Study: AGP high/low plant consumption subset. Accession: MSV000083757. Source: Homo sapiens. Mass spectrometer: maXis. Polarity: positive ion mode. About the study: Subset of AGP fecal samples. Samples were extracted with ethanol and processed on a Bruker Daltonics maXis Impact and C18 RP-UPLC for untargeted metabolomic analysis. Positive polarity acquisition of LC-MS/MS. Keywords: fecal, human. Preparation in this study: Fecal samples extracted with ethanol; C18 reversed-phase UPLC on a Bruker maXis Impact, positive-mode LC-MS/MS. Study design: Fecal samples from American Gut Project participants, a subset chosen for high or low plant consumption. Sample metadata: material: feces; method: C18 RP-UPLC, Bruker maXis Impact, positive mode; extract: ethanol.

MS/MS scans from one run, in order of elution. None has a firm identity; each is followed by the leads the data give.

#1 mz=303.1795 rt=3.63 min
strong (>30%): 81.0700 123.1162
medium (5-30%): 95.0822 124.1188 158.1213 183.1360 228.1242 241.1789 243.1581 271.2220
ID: C15H27O6+; most likely C15H26O6 as [M+H]+. No structure assigned. Estimated probability 0.80.
Peaks:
  243.1581 C13H23O4+ loss of C2H4O2
  241.1789 C14H25O3+ loss of CH2O3
  123.1162 C9H15+
  81.0700 C6H9+

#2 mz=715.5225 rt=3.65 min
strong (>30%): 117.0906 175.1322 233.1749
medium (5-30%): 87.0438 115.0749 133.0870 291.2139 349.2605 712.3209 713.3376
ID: [M+H]+ of C36H74O13; best candidate, uncertain: PPG (12), CC(O)COC(C)COC(C)COC(C)COC(C)COC(C)COC(C)COC(C)COC(C)COC(C)COC(C)COC(C)CO. Estimated probability 0.53.
Peaks:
  233.1749 C12H25O4+
  175.1322 C9H19O3+
  117.0906 C6H13O2+
  115.0749 C6H11O2+
  87.0438 C4H7O2+
Ranked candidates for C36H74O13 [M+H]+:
  PPG (12), CC(O)COC(C)COC(C)COC(C)COC(C)COC(C)COC(C)COC(C)COC(C)COC(C)COC(C)COC(C)CO, p=0.53
  other, p=0.47

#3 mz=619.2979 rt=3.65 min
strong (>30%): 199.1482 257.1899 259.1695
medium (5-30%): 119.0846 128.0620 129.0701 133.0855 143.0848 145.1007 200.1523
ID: Small ions: 145.1007 C11H13+, 143.0848 C11H11+, 129.0701 C10H9+, 119.0846 C9H11+.
